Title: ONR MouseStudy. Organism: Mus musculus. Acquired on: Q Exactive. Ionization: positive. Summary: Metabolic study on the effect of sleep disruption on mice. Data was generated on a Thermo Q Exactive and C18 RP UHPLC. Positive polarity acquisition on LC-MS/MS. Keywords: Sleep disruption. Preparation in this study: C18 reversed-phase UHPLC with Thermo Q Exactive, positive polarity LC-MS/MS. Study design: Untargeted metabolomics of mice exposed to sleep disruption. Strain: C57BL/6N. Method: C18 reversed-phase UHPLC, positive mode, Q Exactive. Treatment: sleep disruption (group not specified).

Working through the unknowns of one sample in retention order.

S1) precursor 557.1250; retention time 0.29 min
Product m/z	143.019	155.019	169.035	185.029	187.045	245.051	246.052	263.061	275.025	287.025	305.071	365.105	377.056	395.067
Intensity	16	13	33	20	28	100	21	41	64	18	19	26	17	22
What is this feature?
Ranked ion formulas (unconfirmed): C22H25N2O15+, score 0.28. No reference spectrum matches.

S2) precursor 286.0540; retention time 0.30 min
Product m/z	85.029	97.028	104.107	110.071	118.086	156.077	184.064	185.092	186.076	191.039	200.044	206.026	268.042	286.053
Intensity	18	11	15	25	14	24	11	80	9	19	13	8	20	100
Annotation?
Small ions: 118.086 C5H12NO2+, 85.029 C4H5O2+. No confident formula. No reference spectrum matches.

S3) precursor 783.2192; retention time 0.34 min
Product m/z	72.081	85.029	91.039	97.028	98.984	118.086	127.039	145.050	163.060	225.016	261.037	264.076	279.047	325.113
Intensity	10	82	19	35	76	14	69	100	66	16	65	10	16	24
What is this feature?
Small ions: 118.086 C5H12NO2+, 91.039 C3H7O3+, 85.029 C4H5O2+. No confident formula. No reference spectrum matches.

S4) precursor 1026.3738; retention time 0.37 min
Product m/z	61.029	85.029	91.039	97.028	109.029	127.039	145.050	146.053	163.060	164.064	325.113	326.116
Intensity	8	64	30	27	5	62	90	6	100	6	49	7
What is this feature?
Small ions: 91.039 C3H7O3+, 85.029 C4H5O2+, 61.029 C2H5O2+. No confident formula. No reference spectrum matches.

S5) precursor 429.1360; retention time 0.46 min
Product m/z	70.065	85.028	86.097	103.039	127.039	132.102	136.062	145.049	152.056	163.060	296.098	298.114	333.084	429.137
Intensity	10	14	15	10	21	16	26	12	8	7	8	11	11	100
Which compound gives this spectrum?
Small ions: 132.102 C6H14NO2+, 86.097 C5H12N+, 85.028 C4H5O2+. No confident formula. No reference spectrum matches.

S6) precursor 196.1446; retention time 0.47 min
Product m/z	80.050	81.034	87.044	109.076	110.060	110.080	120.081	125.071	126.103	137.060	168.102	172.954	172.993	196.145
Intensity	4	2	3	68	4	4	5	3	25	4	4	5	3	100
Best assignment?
Best ion formula, uncertain: C10H18N3O+. Estimated probability 0.70.

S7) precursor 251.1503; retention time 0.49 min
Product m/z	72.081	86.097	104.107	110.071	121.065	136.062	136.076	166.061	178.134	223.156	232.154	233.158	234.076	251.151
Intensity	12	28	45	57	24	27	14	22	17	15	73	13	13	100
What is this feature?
Precursor loses CO to 223.156. Best ion formula, uncertain: C12H19N4O2+. This scan alone may not settle the call. Estimated probability 0.89.

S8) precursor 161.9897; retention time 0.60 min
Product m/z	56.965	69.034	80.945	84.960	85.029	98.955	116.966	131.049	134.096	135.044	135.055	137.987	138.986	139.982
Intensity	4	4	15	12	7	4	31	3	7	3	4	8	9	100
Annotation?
No confident formula. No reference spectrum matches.

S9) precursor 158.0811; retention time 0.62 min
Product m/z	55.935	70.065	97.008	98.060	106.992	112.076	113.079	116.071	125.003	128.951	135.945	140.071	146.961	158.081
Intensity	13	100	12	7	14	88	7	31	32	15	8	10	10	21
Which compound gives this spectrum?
Precursor loses H2O to 140.071, C2H2O to 116.071, CH2O2 to 112.076. [M+H]+ of C7H11NO3, probably N-acetylproline, CC(=O)N1CCCC1C(=O)O. Estimated probability 0.71.
Chance of each structure for C7H11NO3 [M+H]+: N-acetylproline, CC(=O)N1CCCC1C(=O)O 0.71; none of these 0.29

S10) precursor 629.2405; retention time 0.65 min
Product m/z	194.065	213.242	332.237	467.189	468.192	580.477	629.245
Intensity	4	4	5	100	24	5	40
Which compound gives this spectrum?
Precursor loses C6H10O5 to 467.189. C27H42NaO15+; most likely C27H42O15 as [M+Na]+. No structure assigned. This scan alone may not settle the call. Estimated probability 0.78.

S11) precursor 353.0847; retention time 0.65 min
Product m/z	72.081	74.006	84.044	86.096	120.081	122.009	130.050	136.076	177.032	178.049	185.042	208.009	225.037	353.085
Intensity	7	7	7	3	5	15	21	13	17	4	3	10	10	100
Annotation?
Small ions: 130.050 C5H8NO3+, 84.044 C4H6NO+, 72.081 C4H10N+. Ranked ion formulas (unconfirmed): C10H18N4O8P+, score 0.16. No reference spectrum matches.

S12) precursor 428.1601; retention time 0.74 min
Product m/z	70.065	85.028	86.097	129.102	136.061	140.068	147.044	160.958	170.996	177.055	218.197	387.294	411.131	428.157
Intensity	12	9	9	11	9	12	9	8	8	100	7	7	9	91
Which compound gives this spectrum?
Small ions: 129.102 C6H13N2O+, 85.028 C4H5O2+, 70.065 C4H8N+. Ranked ion formulas (unconfirmed): C17H26N5O6S+, score 0.27; C20H23ClN7O2+, score 0.09. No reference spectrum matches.

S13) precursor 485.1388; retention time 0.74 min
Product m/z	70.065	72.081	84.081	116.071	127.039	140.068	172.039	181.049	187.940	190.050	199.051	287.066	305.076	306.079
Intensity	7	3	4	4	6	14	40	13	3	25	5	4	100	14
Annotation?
Precursor loses C6H12O6 to 305.076. Small ions: 70.065 C4H8N+. Ranked ion formulas (unconfirmed): C20H25N2O12+, score 0.26; C18H26N2NaO12+, score 0.08. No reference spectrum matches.

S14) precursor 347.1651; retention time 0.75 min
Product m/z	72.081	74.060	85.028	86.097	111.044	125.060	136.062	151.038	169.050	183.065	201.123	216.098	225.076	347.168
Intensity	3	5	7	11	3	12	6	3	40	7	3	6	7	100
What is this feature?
Small ions: 125.060 C7H9O2+, 86.097 C5H12N+, 85.028 C4H5O2+. No confident formula. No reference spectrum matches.

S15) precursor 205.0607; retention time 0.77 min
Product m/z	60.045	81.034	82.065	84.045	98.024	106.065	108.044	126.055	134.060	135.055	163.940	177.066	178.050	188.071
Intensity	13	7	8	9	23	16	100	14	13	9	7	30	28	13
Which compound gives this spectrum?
Precursor loses HCN to 178.050, CO to 177.066. Best ion formula, uncertain: C10H9N2O3+. Estimated probability 0.53.
